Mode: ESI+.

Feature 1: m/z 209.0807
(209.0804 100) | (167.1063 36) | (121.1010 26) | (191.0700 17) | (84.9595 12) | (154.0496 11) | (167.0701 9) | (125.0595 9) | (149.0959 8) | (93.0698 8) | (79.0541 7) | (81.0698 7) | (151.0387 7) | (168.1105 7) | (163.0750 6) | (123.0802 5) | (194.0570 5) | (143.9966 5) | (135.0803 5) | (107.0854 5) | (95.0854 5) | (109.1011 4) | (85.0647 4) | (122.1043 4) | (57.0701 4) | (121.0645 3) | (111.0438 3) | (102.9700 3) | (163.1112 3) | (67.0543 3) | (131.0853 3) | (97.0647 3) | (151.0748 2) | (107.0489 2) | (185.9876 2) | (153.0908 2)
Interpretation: C11H13O4+; most likely C11H12O4 as [M+H]+. No structure assigned. Estimated probability 0.91. RT = 317 s

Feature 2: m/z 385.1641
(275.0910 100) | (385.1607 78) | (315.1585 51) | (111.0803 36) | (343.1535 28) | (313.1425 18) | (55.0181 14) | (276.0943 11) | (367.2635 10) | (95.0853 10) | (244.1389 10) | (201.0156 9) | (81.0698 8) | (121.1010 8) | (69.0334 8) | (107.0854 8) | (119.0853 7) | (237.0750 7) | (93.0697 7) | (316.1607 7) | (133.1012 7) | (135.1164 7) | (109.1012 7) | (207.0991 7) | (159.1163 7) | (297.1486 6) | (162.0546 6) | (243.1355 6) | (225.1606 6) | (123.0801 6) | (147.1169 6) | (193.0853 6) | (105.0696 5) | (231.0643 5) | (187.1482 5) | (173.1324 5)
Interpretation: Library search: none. Tentative formulas, best first: C22H25O6+ (80% of fragment height). Neutral losses: C2H2O to 343.1535. Fragments with one fitting formula: 111.0803 C7H11O+, 95.0853 C7H11+, 81.0698 C6H9+, 69.0334 C4H5O+, 55.0181 C3H3O+. RT = 317 s

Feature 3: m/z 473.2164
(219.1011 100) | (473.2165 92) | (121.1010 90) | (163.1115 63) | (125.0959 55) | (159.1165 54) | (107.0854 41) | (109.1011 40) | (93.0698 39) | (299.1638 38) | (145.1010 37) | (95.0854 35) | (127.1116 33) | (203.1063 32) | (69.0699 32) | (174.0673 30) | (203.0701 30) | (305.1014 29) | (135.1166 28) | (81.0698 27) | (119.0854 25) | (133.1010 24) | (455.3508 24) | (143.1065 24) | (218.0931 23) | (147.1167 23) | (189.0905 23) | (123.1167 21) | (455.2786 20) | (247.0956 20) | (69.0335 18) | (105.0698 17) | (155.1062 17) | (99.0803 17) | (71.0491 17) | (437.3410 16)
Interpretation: Ion formula probably C26H33O8+. Estimated probability 0.60. RT = 318 s

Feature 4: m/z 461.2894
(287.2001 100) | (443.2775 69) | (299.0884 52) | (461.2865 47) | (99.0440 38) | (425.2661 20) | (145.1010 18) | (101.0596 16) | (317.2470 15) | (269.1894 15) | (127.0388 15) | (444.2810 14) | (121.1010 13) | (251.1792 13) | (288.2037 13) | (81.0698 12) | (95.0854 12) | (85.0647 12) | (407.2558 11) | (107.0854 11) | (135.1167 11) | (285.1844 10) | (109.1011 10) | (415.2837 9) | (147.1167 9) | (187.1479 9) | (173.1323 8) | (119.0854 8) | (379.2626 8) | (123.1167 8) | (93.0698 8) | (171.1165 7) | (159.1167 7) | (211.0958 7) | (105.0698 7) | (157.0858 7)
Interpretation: C27H41O6+; most likely C27H40O6 as [M+H]+. No structure assigned. Estimated probability 0.89. RT = 321 s

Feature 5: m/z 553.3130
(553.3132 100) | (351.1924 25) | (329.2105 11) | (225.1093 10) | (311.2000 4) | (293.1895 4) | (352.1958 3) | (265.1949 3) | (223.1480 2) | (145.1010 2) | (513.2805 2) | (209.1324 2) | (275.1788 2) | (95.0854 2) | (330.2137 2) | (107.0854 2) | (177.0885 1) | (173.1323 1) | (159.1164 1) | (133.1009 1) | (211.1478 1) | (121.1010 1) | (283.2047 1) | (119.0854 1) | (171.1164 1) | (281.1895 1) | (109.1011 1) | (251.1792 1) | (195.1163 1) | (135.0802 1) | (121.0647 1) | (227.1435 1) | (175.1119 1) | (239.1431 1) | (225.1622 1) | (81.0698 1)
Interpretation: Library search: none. Tentative formulas, best first: C31H46NaO7+ (91% of fragment height). Fragments with one fitting formula: 173.1323 C13H17+, 159.1164 C12H15+, 145.1010 C11H13+, 107.0854 C8H11+, 95.0854 C7H11+. RT = 322 s

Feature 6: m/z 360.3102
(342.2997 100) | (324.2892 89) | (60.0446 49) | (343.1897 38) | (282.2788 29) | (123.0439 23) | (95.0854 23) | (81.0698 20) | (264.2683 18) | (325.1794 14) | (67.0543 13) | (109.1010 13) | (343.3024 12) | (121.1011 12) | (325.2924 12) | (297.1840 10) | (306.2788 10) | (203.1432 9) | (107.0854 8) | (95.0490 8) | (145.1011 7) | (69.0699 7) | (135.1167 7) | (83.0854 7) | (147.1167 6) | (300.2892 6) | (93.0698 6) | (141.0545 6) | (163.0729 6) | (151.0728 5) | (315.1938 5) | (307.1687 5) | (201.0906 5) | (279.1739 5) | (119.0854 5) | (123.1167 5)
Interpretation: C20H42NO4+; most likely C20H41NO4 as [M+H]+. No structure assigned. Estimated probability 0.96. RT = 323 s

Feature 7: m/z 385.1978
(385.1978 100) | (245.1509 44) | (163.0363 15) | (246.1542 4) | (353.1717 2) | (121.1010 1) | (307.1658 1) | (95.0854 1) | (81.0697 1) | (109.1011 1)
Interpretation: C21H30NaO5+; most likely C21H30O5 as [M+Na]+. No structure assigned. Estimated probability 0.71. RT = 324 s.
Chance of each structure for C21H30O5 [M+Na]+: 0.06 Talarolutin A, CC1CC(=O)C2=C(O1)OC1(C)CCC3C(C)(C)C(O)CC(=O)C3(C)C1C2; 0.04 CC1CC(=O)C2=C(O1)OC1(C)CCC3(O)C(C)(C)CCC(=O)C3(C)C1C2; 0.90 something else

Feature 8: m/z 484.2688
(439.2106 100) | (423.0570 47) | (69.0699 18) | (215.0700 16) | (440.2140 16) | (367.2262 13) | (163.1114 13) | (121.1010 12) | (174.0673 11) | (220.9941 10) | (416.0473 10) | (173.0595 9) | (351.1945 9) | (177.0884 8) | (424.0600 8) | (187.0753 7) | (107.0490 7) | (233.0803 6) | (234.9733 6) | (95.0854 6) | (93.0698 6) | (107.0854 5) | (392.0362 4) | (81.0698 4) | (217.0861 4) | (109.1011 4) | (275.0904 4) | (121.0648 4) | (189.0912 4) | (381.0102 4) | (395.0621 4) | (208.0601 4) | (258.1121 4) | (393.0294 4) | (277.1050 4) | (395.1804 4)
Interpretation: The ion is C28H38NO6+. A better scan would help confirm this. Estimated probability 0.93. RT = 324 s

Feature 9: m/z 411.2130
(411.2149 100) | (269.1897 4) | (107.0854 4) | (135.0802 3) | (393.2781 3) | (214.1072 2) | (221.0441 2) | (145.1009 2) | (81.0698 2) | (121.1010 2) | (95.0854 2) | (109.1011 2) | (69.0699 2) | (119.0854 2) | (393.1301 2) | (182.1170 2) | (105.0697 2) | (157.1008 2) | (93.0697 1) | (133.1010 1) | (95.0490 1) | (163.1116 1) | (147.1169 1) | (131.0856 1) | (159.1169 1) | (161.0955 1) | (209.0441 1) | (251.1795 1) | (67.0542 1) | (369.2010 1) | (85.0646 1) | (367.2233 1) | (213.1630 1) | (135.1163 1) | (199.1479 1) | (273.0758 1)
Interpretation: C23H32NaO5+; most likely C23H32O5 as [M+Na]+. No structure assigned. A better scan would help confirm this. Estimated probability 0.86. RT = 325 s.
Chance of each structure for C23H32O5 [M+Na]+: 0.10 Tricycloalternarene b, CC(=O)OCC(C)=CCCC(C)C1=CCC2(C)OC3=C(CC12)C(=O)C(O)CC3; 0.90 something else

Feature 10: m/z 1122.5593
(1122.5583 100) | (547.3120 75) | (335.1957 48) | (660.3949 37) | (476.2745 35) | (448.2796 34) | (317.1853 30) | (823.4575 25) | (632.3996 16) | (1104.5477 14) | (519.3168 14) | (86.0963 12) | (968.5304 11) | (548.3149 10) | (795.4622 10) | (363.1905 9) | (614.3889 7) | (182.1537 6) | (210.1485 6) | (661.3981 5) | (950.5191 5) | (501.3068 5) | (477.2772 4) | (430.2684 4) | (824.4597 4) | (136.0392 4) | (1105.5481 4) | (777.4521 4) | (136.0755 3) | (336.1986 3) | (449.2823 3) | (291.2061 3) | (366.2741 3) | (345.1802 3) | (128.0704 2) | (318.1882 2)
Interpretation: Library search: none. No confident formula. Neutral losses: H2O to 1104.5477. Fragments with one fitting formula: 86.0963 C5H12N+. Possible markers: 86.0963 (leucine or isoleucine immonium). RT = 325 s

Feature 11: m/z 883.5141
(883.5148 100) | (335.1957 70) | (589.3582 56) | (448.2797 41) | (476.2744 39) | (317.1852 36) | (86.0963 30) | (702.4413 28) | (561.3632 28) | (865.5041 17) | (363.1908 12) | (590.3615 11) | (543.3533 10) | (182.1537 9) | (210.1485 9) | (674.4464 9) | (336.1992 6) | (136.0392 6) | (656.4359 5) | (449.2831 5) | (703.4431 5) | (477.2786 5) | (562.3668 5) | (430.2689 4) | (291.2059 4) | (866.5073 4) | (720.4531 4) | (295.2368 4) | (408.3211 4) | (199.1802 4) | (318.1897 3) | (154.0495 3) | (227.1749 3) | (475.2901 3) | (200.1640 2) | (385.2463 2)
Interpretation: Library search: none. No confident formula. Neutral losses: H2O to 865.5041. Fragments with one fitting formula: 86.0963 C5H12N+. Possible markers: 86.0963 (leucine or isoleucine immonium). RT = 326 s

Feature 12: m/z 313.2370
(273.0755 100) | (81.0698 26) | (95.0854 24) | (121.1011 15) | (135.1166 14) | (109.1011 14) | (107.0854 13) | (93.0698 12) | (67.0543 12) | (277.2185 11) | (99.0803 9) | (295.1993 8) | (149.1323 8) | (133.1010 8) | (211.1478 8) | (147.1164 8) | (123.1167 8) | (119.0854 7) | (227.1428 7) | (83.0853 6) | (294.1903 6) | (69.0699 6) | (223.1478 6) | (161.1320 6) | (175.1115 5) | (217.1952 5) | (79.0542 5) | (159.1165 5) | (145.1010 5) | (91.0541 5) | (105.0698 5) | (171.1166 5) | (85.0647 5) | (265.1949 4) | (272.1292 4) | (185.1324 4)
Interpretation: The ion is C18H33O4+. Estimated probability 1.00. RT = 326 s

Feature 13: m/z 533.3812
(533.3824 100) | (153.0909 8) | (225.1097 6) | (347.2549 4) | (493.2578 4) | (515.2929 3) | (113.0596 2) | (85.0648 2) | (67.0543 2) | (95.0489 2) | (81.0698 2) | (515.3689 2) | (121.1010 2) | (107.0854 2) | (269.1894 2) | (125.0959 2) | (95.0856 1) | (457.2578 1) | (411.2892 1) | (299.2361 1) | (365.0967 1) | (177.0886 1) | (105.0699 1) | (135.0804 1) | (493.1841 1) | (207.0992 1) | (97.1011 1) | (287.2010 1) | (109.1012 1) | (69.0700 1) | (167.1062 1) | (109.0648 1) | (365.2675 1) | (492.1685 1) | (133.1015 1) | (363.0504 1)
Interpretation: C30H54NaO6+; most likely C30H54O6 as [M+Na]+. No structure assigned. A better scan would help confirm this. Estimated probability 0.72. RT = 327 s

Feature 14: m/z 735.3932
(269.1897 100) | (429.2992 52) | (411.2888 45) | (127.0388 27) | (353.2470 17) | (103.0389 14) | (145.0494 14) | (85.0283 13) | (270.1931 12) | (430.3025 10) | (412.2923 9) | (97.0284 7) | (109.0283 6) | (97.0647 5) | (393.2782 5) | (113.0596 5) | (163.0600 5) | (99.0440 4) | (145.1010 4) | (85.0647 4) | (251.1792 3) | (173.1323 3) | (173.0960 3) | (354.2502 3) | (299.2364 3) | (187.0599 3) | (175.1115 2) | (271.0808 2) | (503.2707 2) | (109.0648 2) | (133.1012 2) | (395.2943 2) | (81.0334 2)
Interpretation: C39H59O13+; most likely C39H58O13 as [M+H]+. No structure assigned. Estimated probability 0.87. RT = 327 s

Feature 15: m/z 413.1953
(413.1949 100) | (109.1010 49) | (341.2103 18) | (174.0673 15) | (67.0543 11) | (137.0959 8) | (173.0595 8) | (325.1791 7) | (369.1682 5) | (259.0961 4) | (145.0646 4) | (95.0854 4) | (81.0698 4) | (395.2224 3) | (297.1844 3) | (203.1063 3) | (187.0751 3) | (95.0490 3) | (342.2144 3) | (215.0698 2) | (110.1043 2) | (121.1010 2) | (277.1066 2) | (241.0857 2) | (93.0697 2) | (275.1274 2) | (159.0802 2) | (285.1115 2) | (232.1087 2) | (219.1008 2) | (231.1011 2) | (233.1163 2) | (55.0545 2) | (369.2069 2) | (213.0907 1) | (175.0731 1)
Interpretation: C24H29O6+; most likely C24H28O6 as [M+H]+. No structure assigned. Estimated probability 0.88. RT = 329 s

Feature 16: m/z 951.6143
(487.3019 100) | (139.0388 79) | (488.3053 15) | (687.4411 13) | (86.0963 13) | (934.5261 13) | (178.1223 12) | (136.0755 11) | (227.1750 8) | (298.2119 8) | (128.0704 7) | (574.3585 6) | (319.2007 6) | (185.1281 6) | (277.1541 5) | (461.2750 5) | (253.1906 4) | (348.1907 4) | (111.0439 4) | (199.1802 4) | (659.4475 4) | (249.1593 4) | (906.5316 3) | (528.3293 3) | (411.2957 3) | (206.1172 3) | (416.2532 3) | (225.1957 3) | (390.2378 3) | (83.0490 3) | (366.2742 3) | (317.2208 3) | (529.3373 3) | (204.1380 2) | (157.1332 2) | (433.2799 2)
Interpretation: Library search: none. No confident formula. Fragments with one fitting formula: 139.0388 C7H7O3+, 136.0755 C8H10NO+, 128.0704 C6H10NO2+, 86.0963 C5H12N+. RT = 329 s

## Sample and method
Species: Alternaria
Acquired on: Q Exactive
Time: 3 weeks
Extract: ethyl acetate
Method: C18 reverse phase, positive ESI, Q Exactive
Material: fungal culture extract
Dataset: Chemical and Genetic Fungal Diversity
